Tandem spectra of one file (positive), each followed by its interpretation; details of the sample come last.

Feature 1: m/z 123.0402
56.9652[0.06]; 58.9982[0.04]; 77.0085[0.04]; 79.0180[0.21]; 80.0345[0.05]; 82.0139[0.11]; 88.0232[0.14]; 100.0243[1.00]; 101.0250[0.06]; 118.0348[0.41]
Probably not a sample metabolite as such: magnesium adduct ion, MgC4H7N2O+. A better scan would help confirm this. Observed at 13 s.

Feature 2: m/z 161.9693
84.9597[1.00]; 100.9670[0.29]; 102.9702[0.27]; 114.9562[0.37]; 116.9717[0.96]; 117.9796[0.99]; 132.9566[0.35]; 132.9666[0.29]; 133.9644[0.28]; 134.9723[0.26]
Reads as inorganic or metal-containing ion. Observed at 14 s.

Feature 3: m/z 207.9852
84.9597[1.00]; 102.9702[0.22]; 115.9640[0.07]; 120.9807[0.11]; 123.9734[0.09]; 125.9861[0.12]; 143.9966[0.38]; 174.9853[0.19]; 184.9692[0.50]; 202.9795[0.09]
Reads as inorganic or metal-containing ion. Observed at 14 s.

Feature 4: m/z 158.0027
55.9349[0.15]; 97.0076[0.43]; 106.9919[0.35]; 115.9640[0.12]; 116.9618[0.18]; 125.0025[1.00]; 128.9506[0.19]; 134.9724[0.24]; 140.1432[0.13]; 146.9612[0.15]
Unknown. Observed at 14 s.

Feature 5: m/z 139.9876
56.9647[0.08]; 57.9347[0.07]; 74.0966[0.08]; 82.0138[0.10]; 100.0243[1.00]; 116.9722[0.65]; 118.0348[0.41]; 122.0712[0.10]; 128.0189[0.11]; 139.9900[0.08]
Reads as inorganic or metal-containing ion. Observed at 14 s.

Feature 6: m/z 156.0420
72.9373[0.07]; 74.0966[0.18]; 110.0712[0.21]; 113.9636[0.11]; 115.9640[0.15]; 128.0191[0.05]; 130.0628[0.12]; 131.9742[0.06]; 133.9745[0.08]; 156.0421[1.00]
Tentative composition C3H11NO4P+. The call may need more than this one scan. Observed at 15 s.

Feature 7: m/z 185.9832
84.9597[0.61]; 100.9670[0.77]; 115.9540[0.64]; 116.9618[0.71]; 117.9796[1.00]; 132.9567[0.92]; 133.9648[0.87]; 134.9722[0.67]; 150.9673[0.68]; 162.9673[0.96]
Reads as inorganic or metal-containing ion. Observed at 15 s.

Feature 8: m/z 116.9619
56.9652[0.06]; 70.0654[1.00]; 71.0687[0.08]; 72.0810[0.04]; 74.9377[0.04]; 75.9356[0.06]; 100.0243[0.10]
Reads as inorganic or metal-containing ion. A better scan would help confirm this. Observed at 15 s.

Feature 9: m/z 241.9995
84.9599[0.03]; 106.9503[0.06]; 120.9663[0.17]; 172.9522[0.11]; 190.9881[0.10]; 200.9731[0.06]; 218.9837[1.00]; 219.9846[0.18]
Reads as inorganic or metal-containing ion. Observed at 15 s.

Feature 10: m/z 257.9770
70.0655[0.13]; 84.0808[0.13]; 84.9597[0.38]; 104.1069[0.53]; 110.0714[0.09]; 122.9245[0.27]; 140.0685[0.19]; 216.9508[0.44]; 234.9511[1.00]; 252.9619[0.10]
Reads as inorganic or metal-containing ion. A better scan would help confirm this. Observed at 15 s.

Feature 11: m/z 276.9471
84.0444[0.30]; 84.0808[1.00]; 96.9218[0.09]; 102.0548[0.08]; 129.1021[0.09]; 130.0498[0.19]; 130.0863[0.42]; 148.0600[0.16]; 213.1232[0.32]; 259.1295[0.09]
Reads as inorganic or metal-containing ion. A better scan would help confirm this. Observed at 15 s.

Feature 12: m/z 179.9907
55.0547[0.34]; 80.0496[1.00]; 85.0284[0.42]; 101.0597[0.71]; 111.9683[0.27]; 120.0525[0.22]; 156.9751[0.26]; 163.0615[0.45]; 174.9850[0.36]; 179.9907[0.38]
Unassigned. Observed at 16 s.

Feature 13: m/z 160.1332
55.0547[0.07] [C4H7+ loss of C4H11NO2]; 60.0812[0.26] [C3H10N+ loss of C5H8O2]; 72.0810[0.05] [C4H10N+ loss of C4H8O2]; 72.9373[0.09]; 83.0492[0.06] [C5H7O+ loss of C3H11NO]; 90.9476[0.07]; 101.0597[0.42] [C5H9O2+ loss of C3H9N]; 113.9636[0.44]; 131.9742[0.27]; 160.1332[1.00] [precursor]
Ion formula C8H18NO2+; adduct and structure open. Observed at 17 s.

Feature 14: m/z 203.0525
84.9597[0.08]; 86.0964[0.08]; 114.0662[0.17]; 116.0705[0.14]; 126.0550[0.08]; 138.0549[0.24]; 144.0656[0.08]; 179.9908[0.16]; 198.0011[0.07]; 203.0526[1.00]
Fragments with one fitting formula: 138.0549 C7H8NO2+, 126.0550 C6H8NO2+. Observed at 17 s.

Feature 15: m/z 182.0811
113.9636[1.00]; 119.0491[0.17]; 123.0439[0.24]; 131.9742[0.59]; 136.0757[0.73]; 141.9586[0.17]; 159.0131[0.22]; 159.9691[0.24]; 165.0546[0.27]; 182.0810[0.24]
Ion formula C9H12NO3+; adduct and structure open. Some main peaks are unassigned, so the spectrum may be mixed. Observed at 17 s.

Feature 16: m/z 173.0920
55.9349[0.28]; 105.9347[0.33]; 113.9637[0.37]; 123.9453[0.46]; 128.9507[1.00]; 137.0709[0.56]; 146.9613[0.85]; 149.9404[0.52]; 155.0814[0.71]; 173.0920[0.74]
Ion formula C7H13N2O3+; adduct and structure open. A better scan would help confirm this. Some main peaks are unassigned, so the spectrum may be mixed. Observed at 17 s.

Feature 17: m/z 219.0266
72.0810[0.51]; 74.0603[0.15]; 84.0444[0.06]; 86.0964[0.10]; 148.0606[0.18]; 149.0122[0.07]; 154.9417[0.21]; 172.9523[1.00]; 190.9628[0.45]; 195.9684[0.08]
Tentative composition C9H8NaO5+. Another ion of the same compound would help confirm this. Some main peaks are unassigned, so the spectrum may be mixed. Observed at 17 s.

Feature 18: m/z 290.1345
84.9597[0.06]; 87.0441[0.07] [C4H7O2+]; 118.0862[0.10] [C5H12NO2+ loss of C6H8N2O4]; 146.0926[0.16] [C5H12N3O2+ loss of C6H8O4]; 191.0390[0.13]; 192.9110[0.07]; 200.0433[0.12] [C7H8N2O5+•]; 200.1027[0.12] [C8H14N3O3+ loss of C3H6O3]; 272.1254[0.13]; 290.1343[1.00] [precursor]
Ion formula C11H20N3O6+; adduct and structure open. A better scan would help confirm this. Observed at 17 s.

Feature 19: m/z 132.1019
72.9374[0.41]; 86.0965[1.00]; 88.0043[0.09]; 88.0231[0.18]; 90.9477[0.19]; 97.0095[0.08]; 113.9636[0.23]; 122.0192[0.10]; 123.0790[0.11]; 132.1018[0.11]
Likely formula C6H13NO2 ([M+H]+, ion C6H14NO2+). Observed at 18 s.

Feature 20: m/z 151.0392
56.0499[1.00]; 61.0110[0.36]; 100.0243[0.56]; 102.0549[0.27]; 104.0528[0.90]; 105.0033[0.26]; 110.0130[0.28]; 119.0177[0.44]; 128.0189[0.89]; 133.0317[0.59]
Tentative composition C8H7O3+. Possibly formed in the source. Some main peaks are unassigned, so the spectrum may be mixed. Observed at 18 s.

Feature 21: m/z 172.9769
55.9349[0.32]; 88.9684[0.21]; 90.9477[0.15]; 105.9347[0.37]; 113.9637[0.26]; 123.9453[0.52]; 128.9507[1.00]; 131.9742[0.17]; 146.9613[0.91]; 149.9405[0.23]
Reads as inorganic or metal-containing ion. Observed at 19 s.

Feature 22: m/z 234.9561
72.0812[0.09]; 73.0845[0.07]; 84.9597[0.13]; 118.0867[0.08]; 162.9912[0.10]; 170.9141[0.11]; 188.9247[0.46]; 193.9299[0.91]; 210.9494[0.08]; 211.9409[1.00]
Reads as inorganic or metal-containing ion. Observed at 19 s.

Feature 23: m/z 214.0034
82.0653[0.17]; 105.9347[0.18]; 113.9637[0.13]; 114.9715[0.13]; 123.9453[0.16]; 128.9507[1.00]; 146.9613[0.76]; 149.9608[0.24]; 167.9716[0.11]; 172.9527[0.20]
Reads as inorganic or metal-containing ion. Observed at 20 s.

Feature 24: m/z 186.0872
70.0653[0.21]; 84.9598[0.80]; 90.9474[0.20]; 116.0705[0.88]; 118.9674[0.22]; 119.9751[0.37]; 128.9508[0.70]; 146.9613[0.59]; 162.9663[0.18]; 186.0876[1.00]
Tentative composition C7H12N3O3+. A better scan would help confirm this. Some main peaks are unassigned, so the spectrum may be mixed. Observed at 20 s.

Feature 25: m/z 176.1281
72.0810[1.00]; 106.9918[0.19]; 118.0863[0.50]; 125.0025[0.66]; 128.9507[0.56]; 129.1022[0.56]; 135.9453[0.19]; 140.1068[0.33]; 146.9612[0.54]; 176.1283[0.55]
Likely formula C8H17NO3 ([M+H]+, ion C8H18NO3+). Some main peaks are unassigned, so the spectrum may be mixed. Observed at 21 s.

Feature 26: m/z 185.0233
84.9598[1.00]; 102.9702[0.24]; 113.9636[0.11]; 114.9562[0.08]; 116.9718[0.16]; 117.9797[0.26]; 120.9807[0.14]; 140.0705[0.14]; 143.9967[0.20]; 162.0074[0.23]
Reads as inorganic or metal-containing ion. Observed at 22 s.

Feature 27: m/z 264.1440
86.0966[0.21] [C5H12N+ loss of C6H10O6]; 122.0712[1.00]; 131.0576[0.10]; 132.1020[0.05] [C6H14NO2+ loss of C5H8O4]; 144.0476[0.24]; 182.1174[0.09] [C10H16NO2+ loss of CH6O4]; 200.1280[0.66] [C10H18NO3+ loss of CH2O2 + H2O]; 218.1390[0.20] [C10H20NO4+ loss of CH2O2]; 228.1228[0.32] [C11H18NO4+ loss of 2 H2O]; 246.1335[0.49] [C11H20NO5+ loss of H2O]
Tentative composition C11H22NO6+. Observed at 23 s.

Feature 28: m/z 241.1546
84.0812[0.04] [C5H10N+ loss of C7H11NO3]; 101.0597[0.07] [C5H9O2+ loss of C7H12N2O]; 140.0345[0.14] [C6H6NO3+ loss of C6H15N]; 141.1023[0.14] [C7H13N2O+ loss of C5H8O2]; 172.9522[0.05]; 195.1485[0.04] [C11H19N2O+ loss of CH2O2]; 205.1338[0.04] [C12H17N2O+ loss of 2 H2O]; 212.1047[0.03]; 223.1443[0.30] [C12H19N2O2+ loss of H2O]; 241.1545[1.00] [precursor]
Likely formula C12H20N2O3 ([M+H]+, ion C12H21N2O3+). Observed at 24 s.

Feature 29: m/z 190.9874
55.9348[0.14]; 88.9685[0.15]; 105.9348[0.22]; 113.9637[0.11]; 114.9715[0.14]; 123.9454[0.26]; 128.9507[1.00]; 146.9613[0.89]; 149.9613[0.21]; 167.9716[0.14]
Reads as inorganic or metal-containing ion. Observed at 24 s.

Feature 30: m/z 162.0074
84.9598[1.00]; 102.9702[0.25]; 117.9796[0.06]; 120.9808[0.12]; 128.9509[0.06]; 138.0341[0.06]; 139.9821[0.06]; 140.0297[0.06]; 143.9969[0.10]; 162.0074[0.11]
Reads as inorganic or metal-containing ion. Observed at 25 s.

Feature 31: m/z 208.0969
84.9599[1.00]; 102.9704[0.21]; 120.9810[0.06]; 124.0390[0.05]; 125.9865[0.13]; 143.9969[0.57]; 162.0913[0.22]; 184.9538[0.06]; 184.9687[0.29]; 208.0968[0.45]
Ion formula C11H14NO3+; adduct and structure open. A better scan would help confirm this. Some main peaks are unassigned, so the spectrum may be mixed. Observed at 25 s.

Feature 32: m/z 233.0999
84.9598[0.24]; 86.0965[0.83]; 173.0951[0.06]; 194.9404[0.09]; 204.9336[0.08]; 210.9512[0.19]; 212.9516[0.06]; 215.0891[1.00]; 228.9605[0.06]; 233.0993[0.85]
Neutral losses: H2O to 215.0891. Fragments with one fitting formula: 86.0965 C5H12N+. Commonly read as 86.0965 (leucine or isoleucine immonium), though other structures fit. Observed at 25 s.

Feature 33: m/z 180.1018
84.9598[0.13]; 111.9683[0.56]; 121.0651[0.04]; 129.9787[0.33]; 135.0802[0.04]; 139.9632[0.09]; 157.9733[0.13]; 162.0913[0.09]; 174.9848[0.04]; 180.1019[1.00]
Ion formula C10H14NO2+; adduct and structure open. A better scan would help confirm this. Some main peaks are unassigned, so the spectrum may be mixed. Observed at 26 s.

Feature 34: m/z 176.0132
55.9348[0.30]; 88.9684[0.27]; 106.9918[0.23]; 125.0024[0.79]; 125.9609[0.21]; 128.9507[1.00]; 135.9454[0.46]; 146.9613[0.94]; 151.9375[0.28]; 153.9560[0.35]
Reads as inorganic or metal-containing ion. A better scan would help confirm this. Observed at 27 s.

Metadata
Sample origin: Homo sapiens
Acquired on: Q Exactive
Sample metadata: material: feces; dilution factor: DF100; method: C18 RP-UHPLC Q Exactive positive; dose: 50 mg feces
Title: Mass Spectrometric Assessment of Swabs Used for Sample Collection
Tags: Swab, metabolomics, GNPS, feces
Accession: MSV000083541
